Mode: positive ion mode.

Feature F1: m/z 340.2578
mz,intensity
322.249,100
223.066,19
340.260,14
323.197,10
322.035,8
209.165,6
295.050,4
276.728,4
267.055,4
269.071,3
Losses from the precursor: H2O to 322.249. Tentative formulas, best first: C18H34N3O3+ (46% of fragment height). The first would be C18H33N3O3 as [M+H]+. Under C18H34N3O3+: fragments: 322.249 C18H32N3O2+, 209.165 C12H21N2O+. RT 1819 s.

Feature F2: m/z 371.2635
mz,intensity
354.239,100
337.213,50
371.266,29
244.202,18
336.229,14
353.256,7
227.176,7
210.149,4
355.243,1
[M+H]+ of C18H34N4O4; a weak lead is N'-[6-[(6-amino-6-oxohexanoyl)amino]hexyl]hexanediamide, NC(=O)CCCCC(=O)NCCCCCCNC(=O)CCCCC(N)=O or something close to it. Estimated probability 0.50. RT 1822 s.
Chance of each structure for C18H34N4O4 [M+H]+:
39% N'-[6-[(6-amino-6-oxohexanoyl)amino]hexyl]hexanediamide, NC(=O)CCCCC(=O)NCCCCCCNC(=O)CCCCC(N)=O
61% none of these
Fragment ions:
m/z 210.149 C12H20NO2+
m/z 227.176 C12H23N2O2+
m/z 244.202 C12H26N3O2+
m/z 336.229 C18H30N3O3+ (H2O + NH3 lost)
m/z 353.256 C18H33N4O3+ (H2O lost)
m/z 354.239 C18H32N3O4+ (NH3 lost)
m/z 371.266 precursor

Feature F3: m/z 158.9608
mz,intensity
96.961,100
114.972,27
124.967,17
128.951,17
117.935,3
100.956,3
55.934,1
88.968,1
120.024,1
Likely inorganic or metal-containing ion. Estimated probability 0.80. RT 1824 s.

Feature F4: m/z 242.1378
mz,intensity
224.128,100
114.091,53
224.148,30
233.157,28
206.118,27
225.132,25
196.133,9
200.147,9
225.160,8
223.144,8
Ion C12H20NO4+, likely [M+H]+ of C12H19NO4; structure open. Estimated probability 0.85. RT 1824 s.
Fragment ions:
m/z 114.091 C6H12NO+
m/z 196.133 C11H18NO2+ (CH2O2 lost)
m/z 206.118 C12H16NO2+ (2 H2O lost)
m/z 224.128 C12H18NO3+ (H2O lost)

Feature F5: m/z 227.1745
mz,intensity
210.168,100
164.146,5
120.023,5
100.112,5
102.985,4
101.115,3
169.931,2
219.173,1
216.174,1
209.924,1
Best ion formula, uncertain: C12H23N2O2+. Possibly formed in the source. Some main peaks are unassigned, so the spectrum may be mixed. RT 1842 s.

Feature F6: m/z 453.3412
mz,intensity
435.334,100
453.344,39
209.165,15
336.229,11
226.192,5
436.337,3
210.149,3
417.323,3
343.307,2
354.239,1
Tentatively O=C1CCCCC(=O)NCCCCCCNC(=O)CCCCC(=O)NCCCCCCN1 (C24H44N4O4, [M+H]+). Estimated probability 0.65. RT 1846 s.
Chance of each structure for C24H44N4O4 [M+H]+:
65% O=C1CCCCC(=O)NCCCCCCNC(=O)CCCCC(=O)NCCCCCCN1
8% O=C1CCCCCNC(=O)CCCCCNC(=O)CCCCCNC(=O)CCCCCN1
27% none of these
Fragment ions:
m/z 209.165 C12H21N2O+
m/z 226.192 C12H24N3O+
m/z 336.229 C18H30N3O3+
m/z 435.334 C24H43N4O3+ (H2O lost)
m/z 453.344 precursor

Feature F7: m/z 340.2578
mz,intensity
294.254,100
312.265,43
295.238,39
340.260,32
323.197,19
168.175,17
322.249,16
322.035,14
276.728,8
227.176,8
Best ion formula, uncertain: C18H34N3O3+. Estimated probability 0.68. RT 1851 s.
Fragment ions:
m/z 168.175 C11H22N+
m/z 227.176 C12H23N2O2+
m/z 294.254 C17H32N3O+ (CH2O2 lost)
m/z 295.238 C17H31N2O2+ (CH3NO lost)
m/z 312.265 C17H34N3O2+ (CO lost)
m/z 322.249 C18H32N3O2+ (H2O lost)
m/z 340.260 precursor

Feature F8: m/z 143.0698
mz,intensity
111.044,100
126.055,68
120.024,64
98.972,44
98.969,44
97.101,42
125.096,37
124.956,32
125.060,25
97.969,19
Best ion formula, uncertain: C7H11O3+. This spectrum alone may not be enough to confirm it. Some main peaks are unassigned, so the spectrum may be mixed. RT 1852 s.

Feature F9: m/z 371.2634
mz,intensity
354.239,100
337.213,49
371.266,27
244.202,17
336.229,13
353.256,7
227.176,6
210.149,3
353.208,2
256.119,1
[M+H]+ of C18H34N4O4; a weak lead is N'-[6-[(6-amino-6-oxohexanoyl)amino]hexyl]hexanediamide, NC(=O)CCCCC(=O)NCCCCCCNC(=O)CCCCC(N)=O or something close to it. Estimated probability 0.50. RT 1857 s.
Chance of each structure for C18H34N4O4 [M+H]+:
39% N'-[6-[(6-amino-6-oxohexanoyl)amino]hexyl]hexanediamide, NC(=O)CCCCC(=O)NCCCCCCNC(=O)CCCCC(N)=O
61% none of these
Fragment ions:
m/z 227.176 C12H23N2O2+
m/z 244.202 C12H26N3O2+
m/z 336.229 C18H30N3O3+ (H2O + NH3 lost)
m/z 353.256 C18H33N4O3+ (H2O lost)
m/z 354.239 C18H32N3O4+ (NH3 lost)
m/z 371.266 precursor

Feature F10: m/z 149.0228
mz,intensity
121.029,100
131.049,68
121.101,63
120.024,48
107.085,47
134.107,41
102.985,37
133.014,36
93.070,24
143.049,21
Best ion formula, uncertain: C8H5O3+. Some main peaks are unassigned, so the spectrum may be mixed. RT 1858 s.

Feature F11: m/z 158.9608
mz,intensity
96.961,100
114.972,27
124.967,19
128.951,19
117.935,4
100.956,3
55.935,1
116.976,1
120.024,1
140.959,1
Likely inorganic or metal-containing ion. Estimated probability 0.80. RT 1859 s.

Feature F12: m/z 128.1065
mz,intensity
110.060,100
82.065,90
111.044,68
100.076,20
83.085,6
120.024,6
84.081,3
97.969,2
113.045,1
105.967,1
The ion is C7H14NO+. Some main peaks are unassigned, so the spectrum may be mixed. RT 1861 s.

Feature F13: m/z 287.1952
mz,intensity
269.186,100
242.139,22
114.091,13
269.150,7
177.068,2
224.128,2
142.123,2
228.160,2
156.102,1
[M+H]+ of C14H26N2O4; a weak lead is 6-(6-acetamidohexanoylamino)hexanoic acid, CC(=O)NCCCCCC(=O)NCCCCCC(=O)O or something close to it. Estimated probability 0.50. RT 1862 s.
Chance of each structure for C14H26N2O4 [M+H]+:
36% 6-(6-acetamidohexanoylamino)hexanoic acid, CC(=O)NCCCCCC(=O)NCCCCCC(=O)O
64% none of these
Fragment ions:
m/z 114.091 C6H12NO+
m/z 242.139 C12H20NO4+ (C2H7N lost)
m/z 269.186 C14H25N2O3+ (H2O lost)

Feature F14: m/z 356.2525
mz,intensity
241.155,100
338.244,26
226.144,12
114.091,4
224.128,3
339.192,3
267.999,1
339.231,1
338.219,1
Tentative formulas, best first: C18H34N3O4+ (85% of fragment height). The first would be C18H33N3O4 as [M+H]+. Under C18H34N3O4+: fragments: 338.244 C18H32N3O3+, 241.155 C12H21N2O3+, 226.144 C12H20NO3+. RT 1864 s.

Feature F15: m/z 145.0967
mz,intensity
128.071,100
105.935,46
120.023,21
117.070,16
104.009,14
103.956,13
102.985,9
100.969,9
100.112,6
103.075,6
Ion C6H13N2O2+, likely [M+H]+ of C6H12N2O2; structure open. Some main peaks are unassigned, so the spectrum may be mixed. RT 1872 s.

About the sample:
Source given for the study: environmental samples
Acquired on: LTQ Orbitrap Velos Pro
Health: hydraulic fracturing impacted
Time: day 0
Material: stream water
Setting: Alex Branch stream
Treatment: DBNPA biocide
Microcosm type: abiotic
Data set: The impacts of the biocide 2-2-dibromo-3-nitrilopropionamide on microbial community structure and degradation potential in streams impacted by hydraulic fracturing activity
